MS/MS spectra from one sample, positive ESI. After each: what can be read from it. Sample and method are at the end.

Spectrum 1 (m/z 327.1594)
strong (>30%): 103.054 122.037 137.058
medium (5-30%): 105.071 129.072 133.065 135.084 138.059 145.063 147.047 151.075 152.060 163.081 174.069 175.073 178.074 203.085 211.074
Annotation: Ion formula C20H23O4+; adduct and structure open. This scan alone may not settle the call. Retention 3.3 min.

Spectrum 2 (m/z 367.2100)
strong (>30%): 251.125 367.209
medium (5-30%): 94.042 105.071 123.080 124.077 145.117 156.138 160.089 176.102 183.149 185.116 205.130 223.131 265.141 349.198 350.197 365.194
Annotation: Tentative composition C18H32NaO6+. This scan alone may not settle the call. Retention 3.6 min.

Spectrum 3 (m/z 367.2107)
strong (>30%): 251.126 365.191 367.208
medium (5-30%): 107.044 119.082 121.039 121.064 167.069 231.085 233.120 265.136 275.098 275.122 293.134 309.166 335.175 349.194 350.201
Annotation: Tentative composition C18H32NaO6+. This scan alone may not settle the call. Retention 3.6 min.

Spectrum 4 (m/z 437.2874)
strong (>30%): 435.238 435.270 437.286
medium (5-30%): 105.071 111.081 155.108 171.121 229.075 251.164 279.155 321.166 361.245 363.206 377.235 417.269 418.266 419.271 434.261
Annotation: Fragments with one fitting formula: 111.081 C7H11O+. Retention 4.0 min.

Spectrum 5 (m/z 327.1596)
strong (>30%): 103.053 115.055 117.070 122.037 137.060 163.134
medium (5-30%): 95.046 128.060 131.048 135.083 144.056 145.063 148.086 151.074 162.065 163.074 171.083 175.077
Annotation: Ion formula C20H23O4+; adduct and structure open. This scan alone may not settle the call. Retention 3.3 min.

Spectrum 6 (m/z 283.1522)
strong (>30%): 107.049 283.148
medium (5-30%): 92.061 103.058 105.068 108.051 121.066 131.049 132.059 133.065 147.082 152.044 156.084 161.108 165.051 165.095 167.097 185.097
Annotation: Tentative composition C15H23O5+. This scan alone may not settle the call. Some main peaks are unassigned, so the spectrum may be mixed. Retention 3.5 min.

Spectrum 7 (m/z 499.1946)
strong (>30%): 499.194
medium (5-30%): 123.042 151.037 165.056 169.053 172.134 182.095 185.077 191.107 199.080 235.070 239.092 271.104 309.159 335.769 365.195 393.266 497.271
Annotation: Tentative composition C25H32NaO9+. This ion alone may not settle the call. Retention 3.5 min.

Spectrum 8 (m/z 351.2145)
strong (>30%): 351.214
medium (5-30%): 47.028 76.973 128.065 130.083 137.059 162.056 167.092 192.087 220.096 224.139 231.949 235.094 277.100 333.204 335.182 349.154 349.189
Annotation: Losses from the precursor: H2O to 333.204. Retention 3.7 min.

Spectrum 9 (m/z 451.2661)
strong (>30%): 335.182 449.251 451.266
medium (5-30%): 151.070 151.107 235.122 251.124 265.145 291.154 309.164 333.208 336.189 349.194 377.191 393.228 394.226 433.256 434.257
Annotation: Losses from the precursor: H2O to 433.256. Fragments with one fitting formula: 151.107 C5H15N2O3+. Tentative formulas, best first: C21H35N6O5+ (score 0.10, explains 75%). Retention 4.1 min.

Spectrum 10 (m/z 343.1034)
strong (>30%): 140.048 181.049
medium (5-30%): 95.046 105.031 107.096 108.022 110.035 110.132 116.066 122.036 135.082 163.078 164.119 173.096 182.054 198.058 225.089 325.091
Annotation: Tentative composition C15H19O9+. This scan alone may not settle the call. Some main peaks are unassigned, so the spectrum may be mixed. Retention 3.5 min.

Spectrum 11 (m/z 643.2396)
strong (>30%): 167.070 [C9H11O3+] 181.049 [C9H9O4+] 191.070 [C11H11O3+] 417.156 [C22H25O8+]
medium (5-30%): 125.058 151.040 [C8H7O3+] 163.076 [C10H11O2+] 163.111 168.072 173.059 [C11H9O2+] 177.052 201.053 209.084 233.075 337.198 387.148 [C14H27O12+] 418.147 [C18H26O11+•] 641.327
Annotation: Tentative composition C33H39O13+. Confidence 0.58. Retention 4.1 min.

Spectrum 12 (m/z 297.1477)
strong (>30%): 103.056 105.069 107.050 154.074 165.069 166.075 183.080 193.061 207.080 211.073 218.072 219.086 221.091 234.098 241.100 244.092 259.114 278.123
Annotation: C19H21O3+; most likely C19H20O3 as [M+H]+. No structure assigned. Some main peaks are unassigned, so the spectrum may be mixed. Retention 3.9 min.

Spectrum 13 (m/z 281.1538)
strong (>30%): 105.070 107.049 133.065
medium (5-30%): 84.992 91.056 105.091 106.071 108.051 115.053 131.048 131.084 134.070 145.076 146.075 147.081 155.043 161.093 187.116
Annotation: Tentative composition C19H21O2+. Some main peaks are unassigned, so the spectrum may be mixed. Retention 3.7 min.

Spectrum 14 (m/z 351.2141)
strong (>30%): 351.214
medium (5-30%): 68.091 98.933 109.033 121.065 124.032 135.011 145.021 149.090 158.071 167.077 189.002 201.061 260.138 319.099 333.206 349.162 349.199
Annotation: Fragments with one fitting formula: 121.065 C8H9O+. Retention 3.6 min.

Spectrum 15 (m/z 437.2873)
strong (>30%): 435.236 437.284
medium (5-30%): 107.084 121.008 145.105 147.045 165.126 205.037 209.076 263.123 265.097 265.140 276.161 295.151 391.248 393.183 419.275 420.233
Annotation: Losses from the precursor: H2O to 419.275. Retention 4.0 min.

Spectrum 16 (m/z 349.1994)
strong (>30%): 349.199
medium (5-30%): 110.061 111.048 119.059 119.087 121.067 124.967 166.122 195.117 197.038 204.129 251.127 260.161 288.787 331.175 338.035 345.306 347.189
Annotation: Tentative composition C20H29O5+. This scan alone may not settle the call. Retention 4.2 min.

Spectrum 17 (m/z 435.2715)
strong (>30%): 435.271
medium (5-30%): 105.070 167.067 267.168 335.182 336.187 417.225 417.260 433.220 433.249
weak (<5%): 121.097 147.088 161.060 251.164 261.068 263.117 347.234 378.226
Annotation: Losses from the precursor: H2O to 417.260. Fragments with one fitting formula: 121.097 C4H13N2O2+, 105.070 C8H9+. Retention 4.1 min.

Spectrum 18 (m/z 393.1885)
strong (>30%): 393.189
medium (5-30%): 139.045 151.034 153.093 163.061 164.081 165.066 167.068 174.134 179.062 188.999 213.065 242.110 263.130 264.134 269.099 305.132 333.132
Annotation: Ion formula C19H30NaO7+; adduct and structure open. This ion alone may not settle the call. Retention 3.3 min.

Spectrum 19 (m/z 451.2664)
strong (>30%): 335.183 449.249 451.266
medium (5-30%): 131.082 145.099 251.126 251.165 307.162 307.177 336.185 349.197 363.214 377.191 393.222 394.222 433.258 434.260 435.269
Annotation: Tentative composition C23H40NaO7+. Retention 4.1 min.

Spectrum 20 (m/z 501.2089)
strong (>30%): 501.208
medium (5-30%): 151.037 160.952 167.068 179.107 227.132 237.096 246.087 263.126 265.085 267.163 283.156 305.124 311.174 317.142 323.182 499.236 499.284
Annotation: Tentative composition C25H34NaO9+. This ion alone may not settle the call. Retention 3.5 min.

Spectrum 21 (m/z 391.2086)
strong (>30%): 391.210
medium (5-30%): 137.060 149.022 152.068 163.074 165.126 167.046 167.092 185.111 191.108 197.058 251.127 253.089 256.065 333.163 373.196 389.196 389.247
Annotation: Tentative composition C20H32NaO6+. Retention 3.8 min.

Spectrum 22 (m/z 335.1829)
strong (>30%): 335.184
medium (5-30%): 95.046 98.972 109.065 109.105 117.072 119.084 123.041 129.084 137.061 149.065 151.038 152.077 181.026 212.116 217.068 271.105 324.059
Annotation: Tentative composition C17H28NaO5+. Retention 3.7 min.

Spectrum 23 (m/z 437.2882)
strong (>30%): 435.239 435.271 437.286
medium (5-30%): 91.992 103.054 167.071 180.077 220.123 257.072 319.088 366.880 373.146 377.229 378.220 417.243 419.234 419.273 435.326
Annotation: Fragments with one fitting formula: 103.054 C8H7+. Retention 4.0 min.

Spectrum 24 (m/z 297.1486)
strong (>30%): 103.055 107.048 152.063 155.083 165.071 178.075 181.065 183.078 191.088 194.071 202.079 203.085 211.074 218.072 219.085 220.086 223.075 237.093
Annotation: C19H21O3+; most likely C19H20O3 as [M+H]+. No structure assigned. Retention 3.5 min.

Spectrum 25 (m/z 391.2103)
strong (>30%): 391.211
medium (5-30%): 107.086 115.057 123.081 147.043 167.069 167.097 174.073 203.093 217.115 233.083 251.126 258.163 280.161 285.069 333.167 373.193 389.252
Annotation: Tentative composition C20H32NaO6+. This scan alone may not settle the call. Retention 3.9 min.

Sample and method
Study organism: Homo sapiens
Mass spectrometer: maXis
Preparation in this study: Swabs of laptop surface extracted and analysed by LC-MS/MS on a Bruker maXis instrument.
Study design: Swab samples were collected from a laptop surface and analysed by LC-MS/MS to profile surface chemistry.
Material: laptop surface swab
Setting: laptop surface
Dataset: laptop v3
Accession: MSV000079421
